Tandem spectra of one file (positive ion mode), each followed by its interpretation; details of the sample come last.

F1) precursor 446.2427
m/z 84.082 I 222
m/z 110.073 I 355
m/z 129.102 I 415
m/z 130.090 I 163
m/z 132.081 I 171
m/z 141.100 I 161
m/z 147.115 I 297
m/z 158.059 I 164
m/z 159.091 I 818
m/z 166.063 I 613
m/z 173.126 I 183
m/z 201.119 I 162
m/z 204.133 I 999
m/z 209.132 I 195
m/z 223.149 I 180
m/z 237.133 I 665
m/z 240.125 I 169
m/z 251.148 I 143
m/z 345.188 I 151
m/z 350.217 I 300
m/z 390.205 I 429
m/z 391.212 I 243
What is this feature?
Small ions: 132.081 C9H10N+. Elutes at 4.1 min.

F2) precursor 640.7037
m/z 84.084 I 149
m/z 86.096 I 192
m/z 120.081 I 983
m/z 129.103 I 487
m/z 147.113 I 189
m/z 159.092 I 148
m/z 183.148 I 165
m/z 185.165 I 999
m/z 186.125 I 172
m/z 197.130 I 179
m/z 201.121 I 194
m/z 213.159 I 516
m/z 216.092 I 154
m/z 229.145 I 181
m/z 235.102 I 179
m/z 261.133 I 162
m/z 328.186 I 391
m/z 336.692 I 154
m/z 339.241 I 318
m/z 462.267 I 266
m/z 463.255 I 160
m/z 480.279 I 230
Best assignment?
Small ions: 159.092 C10H11N2+, 147.113 C6H15N2O2+, 129.103 C6H13N2O+, 120.081 C8H10N+, 86.096 C5H12N+. Possible markers: 120.081 (phenylalanine immonium), 86.096 (leucine or isoleucine immonium). Elutes at 4.1 min.

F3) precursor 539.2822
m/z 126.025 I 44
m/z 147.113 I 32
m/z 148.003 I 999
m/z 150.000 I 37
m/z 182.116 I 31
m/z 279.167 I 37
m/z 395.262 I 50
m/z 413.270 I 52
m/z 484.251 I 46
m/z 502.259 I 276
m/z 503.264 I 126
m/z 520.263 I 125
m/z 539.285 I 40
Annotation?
Best ion formula, uncertain: C26H45NNaO7S+. The selected precursor is its M+1 isotope peak. Elutes at 4.2 min.

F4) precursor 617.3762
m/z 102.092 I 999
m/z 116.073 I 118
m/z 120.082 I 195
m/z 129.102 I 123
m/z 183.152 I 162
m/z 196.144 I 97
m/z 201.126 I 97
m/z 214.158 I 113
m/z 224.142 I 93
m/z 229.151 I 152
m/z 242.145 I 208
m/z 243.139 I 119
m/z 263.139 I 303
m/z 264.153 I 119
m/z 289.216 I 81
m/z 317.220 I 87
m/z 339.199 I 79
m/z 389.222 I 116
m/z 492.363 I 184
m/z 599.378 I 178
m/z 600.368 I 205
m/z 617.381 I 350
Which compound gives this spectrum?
Small ions: 102.092 C5H12NO+. Elutes at 4.4 min.

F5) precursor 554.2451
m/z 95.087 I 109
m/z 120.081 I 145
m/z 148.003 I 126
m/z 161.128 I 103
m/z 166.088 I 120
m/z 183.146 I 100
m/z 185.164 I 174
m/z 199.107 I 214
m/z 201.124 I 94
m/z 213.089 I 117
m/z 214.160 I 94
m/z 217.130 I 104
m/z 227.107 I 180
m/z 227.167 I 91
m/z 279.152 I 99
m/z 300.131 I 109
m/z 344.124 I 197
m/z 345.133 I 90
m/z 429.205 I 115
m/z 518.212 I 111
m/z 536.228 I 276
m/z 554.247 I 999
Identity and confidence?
Small ions: 120.081 C8H10N+. Possible markers: 120.081 (phenylalanine immonium). Elutes at 4.4 min.

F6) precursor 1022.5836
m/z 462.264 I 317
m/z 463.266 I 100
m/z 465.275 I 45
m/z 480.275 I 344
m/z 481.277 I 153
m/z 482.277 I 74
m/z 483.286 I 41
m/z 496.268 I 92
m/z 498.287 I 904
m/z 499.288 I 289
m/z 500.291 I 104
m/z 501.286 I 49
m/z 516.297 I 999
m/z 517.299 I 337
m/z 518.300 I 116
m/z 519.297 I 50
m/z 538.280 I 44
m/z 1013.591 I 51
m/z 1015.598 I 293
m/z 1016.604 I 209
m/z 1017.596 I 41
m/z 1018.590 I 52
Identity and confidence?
Best ion formula, uncertain: C52H90N2NaO12S2+. The selected precursor is its M+1 isotope peak. Elutes at 4.5 min.

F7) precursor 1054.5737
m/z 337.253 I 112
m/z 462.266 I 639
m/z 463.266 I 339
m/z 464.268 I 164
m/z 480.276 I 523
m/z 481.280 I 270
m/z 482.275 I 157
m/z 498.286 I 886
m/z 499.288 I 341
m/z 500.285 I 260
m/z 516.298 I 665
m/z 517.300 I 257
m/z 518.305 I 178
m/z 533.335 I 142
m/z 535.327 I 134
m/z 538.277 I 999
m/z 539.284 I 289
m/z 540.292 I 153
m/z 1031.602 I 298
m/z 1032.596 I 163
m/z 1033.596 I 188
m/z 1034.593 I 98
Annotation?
Ion formula C52H90N2NaO14S2+; adduct and structure open. The selected precursor is its M+1 isotope peak. Elutes at 4.6 min.

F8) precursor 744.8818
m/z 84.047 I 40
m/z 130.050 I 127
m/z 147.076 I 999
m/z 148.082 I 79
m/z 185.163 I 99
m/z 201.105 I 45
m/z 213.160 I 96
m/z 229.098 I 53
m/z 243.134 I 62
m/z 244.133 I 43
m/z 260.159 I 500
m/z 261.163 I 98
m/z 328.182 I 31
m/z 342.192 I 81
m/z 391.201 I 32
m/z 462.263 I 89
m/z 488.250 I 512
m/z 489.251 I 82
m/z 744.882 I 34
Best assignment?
Small ions: 147.076 C5H11N2O3+, 130.050 C5H8NO3+. Elutes at 4.8 min.

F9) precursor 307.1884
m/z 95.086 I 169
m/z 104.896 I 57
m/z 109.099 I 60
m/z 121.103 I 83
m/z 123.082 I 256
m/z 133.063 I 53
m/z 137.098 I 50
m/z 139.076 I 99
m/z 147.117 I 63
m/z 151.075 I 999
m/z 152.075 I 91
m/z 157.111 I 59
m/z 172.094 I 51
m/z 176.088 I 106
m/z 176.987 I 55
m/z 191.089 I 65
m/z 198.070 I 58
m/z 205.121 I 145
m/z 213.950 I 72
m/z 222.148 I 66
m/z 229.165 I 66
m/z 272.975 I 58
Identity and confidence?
Likely formula C18H26O4 ([M+H]+, ion C18H27O4+). Elutes at 4.8 min.
Fragment ions: m/z 151.075 C9H11O2+; m/z 147.117 C11H15+; m/z 139.076 C8H11O2+; m/z 95.086 C7H11+
Possible structures for C18H26O4 [M+H]+ (probability): 39% 5'-Carboxy-gamma-chromanol, Cc1c(O)cc2c(c1C)OC(C)(CCCC(C)C(=O)O)CC2; 61% not listed

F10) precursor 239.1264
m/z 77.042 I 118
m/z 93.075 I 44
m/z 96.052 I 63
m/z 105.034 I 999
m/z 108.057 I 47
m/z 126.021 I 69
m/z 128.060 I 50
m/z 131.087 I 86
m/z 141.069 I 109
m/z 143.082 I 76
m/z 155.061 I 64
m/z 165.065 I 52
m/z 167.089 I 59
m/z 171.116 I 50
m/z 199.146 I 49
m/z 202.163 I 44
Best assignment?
Best ion formula, uncertain: C13H19O4+. Class: Benzene and substituted derivatives. Elutes at 4.8 min.
Fragment ions: m/z 105.034 C7H5O+
Possible structures for C13H18O4 [M+H]+ (probability): 10% 2,2-diethoxyethyl benzoate, CCOC(COC(=O)c1ccccc1)OCC; 3% 2-(2-hydroxypropoxy)propyl benzoate, CC(O)COC(C)COC(=O)c1ccccc1; 87% not listed

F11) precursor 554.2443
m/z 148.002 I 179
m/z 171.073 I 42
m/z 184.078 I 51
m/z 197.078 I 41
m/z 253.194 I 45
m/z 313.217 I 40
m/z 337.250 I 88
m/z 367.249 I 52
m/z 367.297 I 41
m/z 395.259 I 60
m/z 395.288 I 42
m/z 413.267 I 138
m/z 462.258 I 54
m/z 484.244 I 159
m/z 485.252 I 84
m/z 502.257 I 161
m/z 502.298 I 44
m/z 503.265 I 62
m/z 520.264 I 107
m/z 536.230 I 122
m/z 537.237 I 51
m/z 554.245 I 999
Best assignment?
Unknown. Elutes at 4.9 min.

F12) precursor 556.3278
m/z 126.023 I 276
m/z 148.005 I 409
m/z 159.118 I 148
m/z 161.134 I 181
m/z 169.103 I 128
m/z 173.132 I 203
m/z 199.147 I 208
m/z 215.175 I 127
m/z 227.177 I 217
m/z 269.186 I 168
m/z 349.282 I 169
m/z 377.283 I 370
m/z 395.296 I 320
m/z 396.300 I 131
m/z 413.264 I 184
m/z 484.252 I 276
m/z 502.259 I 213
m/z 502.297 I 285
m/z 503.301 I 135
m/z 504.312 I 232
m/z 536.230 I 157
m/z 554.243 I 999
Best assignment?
Best ion formula, uncertain: C29H50NO7S+. Elutes at 5.0 min.

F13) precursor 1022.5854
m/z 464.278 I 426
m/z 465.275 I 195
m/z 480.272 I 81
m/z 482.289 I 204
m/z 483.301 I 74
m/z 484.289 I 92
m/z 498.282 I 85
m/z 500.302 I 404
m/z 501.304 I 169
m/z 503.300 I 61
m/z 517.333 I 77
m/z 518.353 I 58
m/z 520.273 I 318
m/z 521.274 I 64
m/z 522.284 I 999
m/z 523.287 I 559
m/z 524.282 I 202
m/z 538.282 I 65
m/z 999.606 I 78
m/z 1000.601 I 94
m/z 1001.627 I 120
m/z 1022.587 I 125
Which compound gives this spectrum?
Best ion formula, uncertain: C52H90N2NaO12S2+. The selected precursor is its M+1 isotope peak. Elutes at 5.3 min.

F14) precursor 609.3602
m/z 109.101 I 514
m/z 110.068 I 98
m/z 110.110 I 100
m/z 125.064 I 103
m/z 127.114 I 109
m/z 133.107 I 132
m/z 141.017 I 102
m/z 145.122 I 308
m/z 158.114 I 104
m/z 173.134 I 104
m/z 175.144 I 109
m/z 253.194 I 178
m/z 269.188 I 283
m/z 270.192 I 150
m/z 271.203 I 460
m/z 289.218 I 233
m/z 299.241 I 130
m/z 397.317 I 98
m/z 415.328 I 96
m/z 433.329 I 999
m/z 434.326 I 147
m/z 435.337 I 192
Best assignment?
Best ion formula, uncertain: C33H53O10+. Another ion of the same compound would help confirm this. Elutes at 5.5 min.
Fragment ions: m/z 433.329 C27H45O4+; m/z 289.218 C19H29O2+; m/z 253.194 C19H25+; m/z 145.122 C8H17O2+; m/z 141.017 C6H5O4+; m/z 109.101 C8H13+

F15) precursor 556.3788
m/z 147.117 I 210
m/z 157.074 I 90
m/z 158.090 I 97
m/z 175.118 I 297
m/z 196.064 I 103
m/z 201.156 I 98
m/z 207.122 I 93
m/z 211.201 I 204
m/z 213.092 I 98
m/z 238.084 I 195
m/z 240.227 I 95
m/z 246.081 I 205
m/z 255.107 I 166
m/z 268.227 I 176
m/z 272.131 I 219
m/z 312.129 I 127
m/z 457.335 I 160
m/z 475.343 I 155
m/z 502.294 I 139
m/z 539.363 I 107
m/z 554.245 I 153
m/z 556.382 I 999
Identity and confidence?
Small ions: 147.117 C11H15+. Elutes at 5.6 min.

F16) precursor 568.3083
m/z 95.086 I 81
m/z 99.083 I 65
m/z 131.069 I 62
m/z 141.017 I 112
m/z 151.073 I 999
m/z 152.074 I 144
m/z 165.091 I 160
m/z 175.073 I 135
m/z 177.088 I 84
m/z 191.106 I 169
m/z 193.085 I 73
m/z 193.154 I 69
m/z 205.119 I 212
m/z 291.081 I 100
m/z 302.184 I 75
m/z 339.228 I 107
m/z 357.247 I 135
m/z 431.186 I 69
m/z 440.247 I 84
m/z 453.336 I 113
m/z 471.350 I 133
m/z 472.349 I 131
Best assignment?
Best ion formula, uncertain: C29H46NO10+. A better scan would help confirm this. Some main peaks are unassigned, so the spectrum may be mixed. Elutes at 5.8 min.

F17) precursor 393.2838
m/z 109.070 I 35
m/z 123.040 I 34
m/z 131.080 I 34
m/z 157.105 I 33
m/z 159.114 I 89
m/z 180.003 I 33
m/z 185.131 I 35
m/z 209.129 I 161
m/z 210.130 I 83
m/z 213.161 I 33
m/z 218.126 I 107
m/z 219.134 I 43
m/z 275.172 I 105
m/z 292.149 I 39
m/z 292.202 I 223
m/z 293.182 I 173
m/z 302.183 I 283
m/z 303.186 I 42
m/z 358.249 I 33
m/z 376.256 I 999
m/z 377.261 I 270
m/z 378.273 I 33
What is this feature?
Best ion formula, uncertain: C21H37N4O3+. Another ion of the same compound would help confirm this. Elutes at 5.8 min.

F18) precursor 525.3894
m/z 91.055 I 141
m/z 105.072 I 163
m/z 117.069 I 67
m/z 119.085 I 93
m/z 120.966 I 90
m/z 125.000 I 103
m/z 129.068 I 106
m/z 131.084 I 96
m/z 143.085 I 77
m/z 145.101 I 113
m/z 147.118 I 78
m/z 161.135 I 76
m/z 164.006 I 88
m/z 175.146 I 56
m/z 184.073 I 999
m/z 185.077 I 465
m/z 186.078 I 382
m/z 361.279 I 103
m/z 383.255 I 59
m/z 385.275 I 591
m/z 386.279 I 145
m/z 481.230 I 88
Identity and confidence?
Small ions: 145.101 C11H13+, 143.085 C11H11+, 119.085 C9H11+. Elutes at 6.3 min.

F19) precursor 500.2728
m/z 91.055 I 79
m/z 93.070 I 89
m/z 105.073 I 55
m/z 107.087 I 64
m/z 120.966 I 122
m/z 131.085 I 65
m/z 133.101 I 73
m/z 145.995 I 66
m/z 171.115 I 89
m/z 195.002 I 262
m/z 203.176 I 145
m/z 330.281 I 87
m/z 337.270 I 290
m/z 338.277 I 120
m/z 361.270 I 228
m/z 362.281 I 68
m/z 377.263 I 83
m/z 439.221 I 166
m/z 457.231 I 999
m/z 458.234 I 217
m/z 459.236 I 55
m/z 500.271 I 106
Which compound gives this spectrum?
Likely formula C23H44NO7P ([M+Na]+, ion C23H44NNaO7P+). Class: Glycerophospholipids. Elutes at 6.4 min.
Fragment ions: m/z 500.271 C23H44NNaO7P+ (precursor); m/z 457.231 C21H39NaO7P+; m/z 439.221 C21H37NaO6P+; m/z 362.281 C19H41NO3P+; m/z 361.270 C21H38NaO3+; m/z 337.270 C19H38NaO3+; m/z 330.281 C22H36NO+; m/z 133.101 C10H13+; m/z 93.070 C7H9+

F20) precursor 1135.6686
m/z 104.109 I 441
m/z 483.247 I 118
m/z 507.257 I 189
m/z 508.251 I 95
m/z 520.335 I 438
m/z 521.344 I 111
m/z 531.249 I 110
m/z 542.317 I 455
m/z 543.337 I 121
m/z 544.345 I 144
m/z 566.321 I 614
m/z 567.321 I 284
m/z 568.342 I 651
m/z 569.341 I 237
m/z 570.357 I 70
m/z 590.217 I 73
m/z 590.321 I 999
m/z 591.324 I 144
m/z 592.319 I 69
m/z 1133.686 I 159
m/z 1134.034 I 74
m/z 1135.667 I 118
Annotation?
Best ion formula, uncertain: C60H101N2O14P2+. A better scan would help confirm this. Some main peaks are unassigned, so the spectrum may be mixed. Elutes at 6.4 min.

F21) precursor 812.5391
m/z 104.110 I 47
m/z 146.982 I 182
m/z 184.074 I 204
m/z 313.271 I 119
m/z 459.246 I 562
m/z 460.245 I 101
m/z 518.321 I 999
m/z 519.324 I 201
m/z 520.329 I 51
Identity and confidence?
Best ion formula, uncertain: C44H79NO10P+. The call may need more than this one scan. Elutes at 6.5 min.

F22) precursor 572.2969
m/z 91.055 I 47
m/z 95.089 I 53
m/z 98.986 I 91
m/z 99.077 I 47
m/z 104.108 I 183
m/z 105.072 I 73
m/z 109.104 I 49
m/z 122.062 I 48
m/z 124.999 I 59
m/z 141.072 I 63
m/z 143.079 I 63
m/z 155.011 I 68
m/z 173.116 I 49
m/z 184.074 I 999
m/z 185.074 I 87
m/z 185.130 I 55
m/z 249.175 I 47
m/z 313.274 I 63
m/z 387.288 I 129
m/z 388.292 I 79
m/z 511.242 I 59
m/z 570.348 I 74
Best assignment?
Best ion formula, uncertain: C28H47NO9P+. Elutes at 6.7 min.
Fragment ions: m/z 387.288 C25H39O3+; m/z 313.274 C19H37O3+; m/z 184.074 C5H15NO4P+; m/z 155.011 C3H8O5P+; m/z 124.999 C2H6O4P+

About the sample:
Sample origin: Mus musculus
Acquired on: maXis 4G
Extract: methanol-water (7:3)
Material: jejunum
Treatment: vehicle
Dataset: Bile acids gavage experiment
Tags: bile acids, mice
Repository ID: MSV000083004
